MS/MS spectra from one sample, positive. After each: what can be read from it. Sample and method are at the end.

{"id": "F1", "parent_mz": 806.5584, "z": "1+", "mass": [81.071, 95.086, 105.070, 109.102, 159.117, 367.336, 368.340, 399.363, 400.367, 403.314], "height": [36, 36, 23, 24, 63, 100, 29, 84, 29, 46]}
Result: Small ions: 109.102 C8H13+, 105.070 C8H9+, 95.086 C7H11+, 81.071 C6H9+. Retention time: 16.6 min.

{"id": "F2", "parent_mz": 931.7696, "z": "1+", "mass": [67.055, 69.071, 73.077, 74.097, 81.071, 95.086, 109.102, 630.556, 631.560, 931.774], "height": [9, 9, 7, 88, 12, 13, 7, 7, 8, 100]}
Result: Best ion formula, uncertain: C59H104NaO6+. Retention time: 16.7 min.

{"id": "F3", "parent_mz": 287.2731, "z": "1+", "mass": [59.061, 81.070, 93.071, 95.086, 109.102, 113.060, 133.102, 135.117, 175.148, 287.273], "height": [29, 29, 23, 39, 22, 46, 28, 30, 31, 100], "label": ["", "C6H9+", "C7H9+", "C7H11+", "C8H13+", "", "C10H13+", "C10H15+", "C13H19+", "C21H35+ precursor"]}
Result: Ion formula C21H35+; adduct and structure open. Retention time: 16.7 min.

{"id": "F4", "parent_mz": 695.5738, "z": "1+", "mass": [59.061, 81.071, 95.086, 109.102, 121.102, 135.117, 147.117, 161.133, 327.230, 695.575], "height": [3, 3, 3, 3, 2, 3, 4, 3, 20, 100], "label": ["", "C6H9+", "C7H11+", "C8H13+", "C9H13+", "C10H15+", "C11H15+", "C12H17+", "C20H32NaO2+", "C47H76NaO2+ precursor"]}
Result: A weak lead: CE 20:4, C47H76O2, [M+Na]+. Retention time: 16.8 min.

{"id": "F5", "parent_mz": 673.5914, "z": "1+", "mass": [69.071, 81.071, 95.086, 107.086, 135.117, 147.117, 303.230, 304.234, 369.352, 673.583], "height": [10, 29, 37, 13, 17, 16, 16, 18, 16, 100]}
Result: Small ions: 147.117 C11H15+, 135.117 C10H15+, 95.086 C7H11+, 81.071 C6H9+, 69.071 C5H9+. Retention time: 16.8 min.

{"id": "F6", "parent_mz": 881.7580, "z": "1+", "mass": [67.055, 71.087, 81.071, 83.086, 91.930, 95.086, 97.102, 577.518, 625.516, 881.757], "height": [6, 8, 12, 8, 6, 15, 4, 4, 6, 100], "label": ["C5H7+", "C5H11+", "C6H9+", "C6H11+", "", "C7H11+", "C7H13+", "", "C39H70NaO4+", "C55H102NaO6+ precursor"]}
Result: C55H102NaO6+; most likely C55H102O6 as [M+Na]+. No structure assigned. Retention time: 16.9 min.

{"id": "F7", "parent_mz": 945.8601, "z": "1+", "mass": [69.071, 81.071, 88.113, 91.928, 91.934, 95.086, 102.129, 147.118, 369.351, 370.356], "height": [12, 10, 100, 19, 29, 26, 20, 13, 21, 9], "label": ["C5H9+", "C6H9+", "C5H14N+", "", "", "C7H11+", "C6H16N+", "C11H15+", "", ""]}
Result: Best ion formula, uncertain: C59H113N2O6+. Another ion of the same compound would help confirm this. Retention time: 17.0 min.

{"id": "F8", "parent_mz": 671.5739, "z": "1+", "mass": [91.928, 91.934, 95.086, 105.071, 109.102, 147.117, 303.230, 367.341, 399.365, 671.575], "height": [4, 4, 4, 3, 4, 5, 15, 2, 5, 100], "label": ["", "", "C7H11+", "C8H9+", "C8H13+", "C11H15+", "C18H32NaO2+", "C27H43+", "", "C45H76NaO2+ precursor"]}
Result: Probably CE 18:2, C45H76O2, as [M+Na]+. Retention time: 17.0 min.

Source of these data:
Source: Homo sapiens
Instrument: Q-Exactive
Preparation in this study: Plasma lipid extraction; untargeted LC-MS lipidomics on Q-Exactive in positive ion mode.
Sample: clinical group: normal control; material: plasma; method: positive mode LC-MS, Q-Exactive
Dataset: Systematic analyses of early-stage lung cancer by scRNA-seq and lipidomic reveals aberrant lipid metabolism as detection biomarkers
